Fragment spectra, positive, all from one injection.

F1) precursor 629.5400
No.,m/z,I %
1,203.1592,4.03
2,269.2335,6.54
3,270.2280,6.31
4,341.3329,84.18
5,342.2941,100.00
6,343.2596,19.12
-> Tentative composition C41H71O4+. The selected precursor is its M+2 isotope peak. RT 1024 s.

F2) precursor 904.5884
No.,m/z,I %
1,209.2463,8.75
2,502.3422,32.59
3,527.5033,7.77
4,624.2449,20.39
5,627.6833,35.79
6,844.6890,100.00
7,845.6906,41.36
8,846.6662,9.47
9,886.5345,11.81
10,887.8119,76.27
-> Tentative composition C47H87NO13P+. Much of the strong signal is not assigned to this ion. RT 1029 s.

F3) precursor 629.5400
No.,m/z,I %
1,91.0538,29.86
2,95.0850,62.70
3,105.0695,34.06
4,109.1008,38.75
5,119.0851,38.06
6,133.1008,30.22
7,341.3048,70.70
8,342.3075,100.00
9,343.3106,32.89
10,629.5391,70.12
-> Tentative composition C41H71O4+. The selected precursor is its M+2 isotope peak. RT 1033 s.

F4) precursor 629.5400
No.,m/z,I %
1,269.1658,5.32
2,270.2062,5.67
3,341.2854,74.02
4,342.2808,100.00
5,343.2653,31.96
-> Tentative composition C41H71O4+. The selected precursor is its M+2 isotope peak. RT 1033 s.

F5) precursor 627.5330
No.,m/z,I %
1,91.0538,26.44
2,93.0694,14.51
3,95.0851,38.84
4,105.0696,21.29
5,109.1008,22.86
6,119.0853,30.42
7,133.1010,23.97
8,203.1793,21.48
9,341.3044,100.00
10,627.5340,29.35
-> Tentative composition C41H71O4+. RT 1035 s.

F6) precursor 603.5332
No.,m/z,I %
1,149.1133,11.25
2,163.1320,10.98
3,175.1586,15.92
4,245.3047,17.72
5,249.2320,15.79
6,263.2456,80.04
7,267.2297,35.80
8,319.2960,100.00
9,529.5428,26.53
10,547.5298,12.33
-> Tentative composition C39H71O4+. RT 1043 s.

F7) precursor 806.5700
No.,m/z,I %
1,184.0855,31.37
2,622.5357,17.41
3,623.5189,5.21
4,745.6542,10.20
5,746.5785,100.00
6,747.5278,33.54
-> Tentative composition C46H81NO8P+. A better scan would help confirm this. RT 1056 s.

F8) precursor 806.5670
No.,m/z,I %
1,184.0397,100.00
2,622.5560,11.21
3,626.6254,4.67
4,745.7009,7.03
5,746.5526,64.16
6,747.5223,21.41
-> C46H81NO8P+; most likely C46H80NO8P as [M+H]+. No structure assigned. RT 1076 s.

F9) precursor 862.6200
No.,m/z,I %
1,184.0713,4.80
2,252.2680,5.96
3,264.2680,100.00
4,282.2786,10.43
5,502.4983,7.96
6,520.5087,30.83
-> A weak lead: Hex2Cer 34:1;O2, C46H87NO13, [M+H]+. RT 1092 s.

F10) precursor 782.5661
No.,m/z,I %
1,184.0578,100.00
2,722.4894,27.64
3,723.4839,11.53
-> Ion formula C44H81NO8P+; adduct and structure open. RT 1126 s.

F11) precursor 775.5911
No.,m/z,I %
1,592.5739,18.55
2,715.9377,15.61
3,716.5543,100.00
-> Tentative composition C42H84N2O8P+. A better scan would help confirm this. RT 1158 s.

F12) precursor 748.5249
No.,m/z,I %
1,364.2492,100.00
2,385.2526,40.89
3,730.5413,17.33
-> Tentative composition C43H75NO7P+. RT 1175 s.

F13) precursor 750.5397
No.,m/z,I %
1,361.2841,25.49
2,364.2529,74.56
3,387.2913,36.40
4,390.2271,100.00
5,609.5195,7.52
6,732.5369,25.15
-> Ion formula C43H77NO7P+; adduct and structure open. RT 1206 s.

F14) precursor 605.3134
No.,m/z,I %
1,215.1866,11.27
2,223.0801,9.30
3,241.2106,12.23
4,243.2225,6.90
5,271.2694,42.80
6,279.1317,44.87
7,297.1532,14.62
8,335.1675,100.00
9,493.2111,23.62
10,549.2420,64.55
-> Ion formula C33H51O6P2+; adduct and structure open. A better scan would help confirm this. RT 1209 s.

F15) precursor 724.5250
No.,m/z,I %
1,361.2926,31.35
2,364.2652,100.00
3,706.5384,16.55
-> Tentative composition C41H75NO7P+. A better scan would help confirm this. RT 1211 s.

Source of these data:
Organism or sample type: Homo sapiens
Acquired on: LTQ Velos ETD
Preparation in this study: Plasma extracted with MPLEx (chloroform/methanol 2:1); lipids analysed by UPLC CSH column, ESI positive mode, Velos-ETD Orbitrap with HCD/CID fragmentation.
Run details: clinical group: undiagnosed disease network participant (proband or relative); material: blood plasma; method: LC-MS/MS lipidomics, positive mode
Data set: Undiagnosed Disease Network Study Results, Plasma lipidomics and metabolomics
